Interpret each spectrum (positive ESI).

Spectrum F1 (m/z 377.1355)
strong (>30%): 377.136 [C21H22NaO5+ precursor]
medium (5-30%): 257.078 [C13H14NaO4+]
weak (<5%): 70.065 74.060 81.070 [C6H9+] 86.060 175.076 [C11H11O2+] 258.081 342.243 359.269
Result: Tentatively isoxanthohumol, COc1cc(O)c(CC=C(C)C)c2c1C(=O)CC(c1ccc(O)cc1)O2 (C21H22O5, [M+Na]+). This scan alone may not settle the call. (p = 0.52). Elutes at 4.1 min.
Structure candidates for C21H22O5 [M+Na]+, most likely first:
isoxanthohumol, COc1cc(O)c(CC=C(C)C)c2c1C(=O)CC(c1ccc(O)cc1)O2 52%
6-Methyl-8-prenylnaringenin, CC(C)=CCc1c(O)c(C)c(O)c2c1OC(c1ccc(O)cc1)CC2=O 5%
not listed 43%

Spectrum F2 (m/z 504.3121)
strong (>30%): 504.311 [C27H47NNaO4S+ precursor]
medium (5-30%): 84.081 [C5H10N+] 140.067 [C5H11NNaO2+] 174.128 [C12H16N+] 177.055 [C10H9O3+] 409.181 427.191 440.312 [C26H43NNaO3+ (loss of CH4OS)] 445.201 463.213
Result: Tentatively CSCCNC(=O)CCC(C)C1CCC2C3C(O)C(O)C4CC(O)CCC4(C)C3CCC12C (C27H47NO4S, [M+Na]+). Likely class: Steroids and steroid derivatives. This ion alone may not settle the call. (p = 0.61). Elutes at 4.3 min.

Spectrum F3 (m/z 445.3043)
strong (>30%): 445.304 [C24H42N2NaO4+ precursor]
medium (5-30%): 84.045 [C4H6NO+] 130.050 [C5H8NO3+] 403.293 [C22H40N2NaO3+ (loss of C2H2O)]
weak (<5%): 67.055 [C5H7+] 70.065 [C4H8N+] 95.085 [C7H11+] 114.102 148.060 [C5H10NO4+] 153.100 [C6H14N2NaO+]
Result: Best ion formula, uncertain: C24H42N2NaO4+. This ion alone may not settle the call. (p = 0.74). Elutes at 4.2 min.

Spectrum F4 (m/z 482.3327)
strong (>30%): 75.026 [C3H7S+] 92.053 [C3H10NS+]
medium (5-30%): 84.081 [C5H10N+] 86.096 [C5H12N+] 118.086 [C5H12NO2+] 159.117 [C12H15+] 331.080 335.190 [C19H29NO2S+•] 446.309 [C27H44NO2S+ (loss of 2 H2O)]
weak (<5%): 289.189
Result: Tentatively CSCCNC(=O)CCC(C)C1CCC2C3C(O)C(O)C4CC(O)CCC4(C)C3CCC12C (C27H47NO4S, [M+H]+). Likely class: Steroids and steroid derivatives. (p = 0.64). Elutes at 4.2 min.
Structure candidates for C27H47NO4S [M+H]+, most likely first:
CSCCNC(=O)CCC(C)C1CCC2C3C(O)C(O)C4CC(O)CCC4(C)C3CCC12C 64%
CSCCNC(=O)CCC(C)C1CCC2C3C(O)CC4CC(O)CCC4(C)C3CC(O)C12C 6%
not listed 30%

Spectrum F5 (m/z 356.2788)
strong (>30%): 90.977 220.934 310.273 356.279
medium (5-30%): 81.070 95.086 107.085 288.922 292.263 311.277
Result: The ion is C20H38NO4+. Elutes at 4.2 min.

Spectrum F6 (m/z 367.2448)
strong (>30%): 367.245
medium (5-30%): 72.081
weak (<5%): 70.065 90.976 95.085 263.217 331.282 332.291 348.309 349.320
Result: Small ions: 95.085 C7H11+, 72.081 C4H10N+, 70.065 C4H8N+. Formula: undetermined. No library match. Elutes at 4.3 min.

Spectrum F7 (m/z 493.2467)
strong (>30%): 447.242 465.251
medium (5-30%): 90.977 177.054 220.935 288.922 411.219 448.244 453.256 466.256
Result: Losses from the precursor: CO to 465.251, CH2O2 to 447.242. Formula: undetermined. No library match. Elutes at 4.3 min.

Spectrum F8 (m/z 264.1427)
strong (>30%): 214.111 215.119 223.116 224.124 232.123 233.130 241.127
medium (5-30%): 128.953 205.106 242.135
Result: Best ion formula, uncertain: C11H22NO6+. The call may need more than this one scan. Much of the strong signal is not assigned to this ion. Elutes at 4.2 min.

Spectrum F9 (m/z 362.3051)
strong (>30%): 91.054 [C7H7+] 362.305 [C23H40NO2+ precursor]
medium (5-30%): 58.066 [C3H8N+] 270.242 [C16H32NO2+ (loss of C7H8)]
weak (<5%): 71.049 [C4H7O+] 92.057 155.143 [C10H19O+] 173.117 271.245
Result: [M]+ of C23H40NO2; probably C[N+](C)(CCCCCCCCCCCCCC(=O)O)Cc1ccccc1 or a near isomer. (p = 0.76). Elutes at 4.3 min.
Structure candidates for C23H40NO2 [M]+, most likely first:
C[N+](C)(CCCCCCCCCCCCCC(=O)O)Cc1ccccc1 76%
not listed 24%

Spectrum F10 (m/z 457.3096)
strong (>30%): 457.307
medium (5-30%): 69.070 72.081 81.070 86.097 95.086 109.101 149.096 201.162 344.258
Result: Small ions: 109.101 C8H13+, 95.086 C7H11+, 86.097 C5H12N+, 81.070 C6H9+, 72.081 C4H10N+, 69.070 C5H9+. Tentative formulas, best first: C24H45N2O4S+ 0.21. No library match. Elutes at 4.2 min.

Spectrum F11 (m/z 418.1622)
strong (>30%): 377.136 [C21H22NaO5+ (loss of C2H3N)]
medium (5-30%): 378.139
weak (<5%): 257.078 [C13H14NaO4+]
Result: Best ion formula, uncertain: C23H25NNaO5+. This ion alone may not settle the call. (p = 0.65). Elutes at 4.1 min.

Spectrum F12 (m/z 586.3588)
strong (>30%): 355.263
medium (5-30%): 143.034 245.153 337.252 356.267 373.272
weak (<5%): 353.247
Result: Likely formula C30H48O10 ([M+NH4]+, ion C30H52NO10+). Much of the strong signal is not assigned to this ion. Elutes at 4.2 min.

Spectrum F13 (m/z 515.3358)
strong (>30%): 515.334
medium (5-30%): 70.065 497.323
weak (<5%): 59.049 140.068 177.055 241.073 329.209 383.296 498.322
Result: Small ions: 70.065 C4H8N+, 59.049 C3H7O+. Formula: undetermined. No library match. Elutes at 4.2 min.

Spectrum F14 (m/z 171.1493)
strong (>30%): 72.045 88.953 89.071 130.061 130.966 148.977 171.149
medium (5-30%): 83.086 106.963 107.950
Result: Likely formula C9H18N2O ([M+H]+, ion C9H19N2O+). Elutes at 4.1 min.

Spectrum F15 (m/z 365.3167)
strong (>30%): 70.065 [C4H8N+] 72.081 [C4H10N+] 126.052 307.271 330.279 [C22H36NO+ (loss of H2O + NH3)] 347.306 [C22H39N2O+ (loss of H2O)]
medium (5-30%): 240.232 [C15H30NO+] 262.213 331.282 348.309
Result: Tentatively the lipid FA 18:3;O amide of putrescine (C22H40N2O2, [M+H]+). This scan alone may not settle the call. (p = 0.72). Elutes at 4.3 min.

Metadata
Source: Mus musculus
MS platform: Q Exactive
This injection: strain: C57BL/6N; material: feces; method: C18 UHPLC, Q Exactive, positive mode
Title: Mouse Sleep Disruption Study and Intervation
Tags: Sleep Disruption
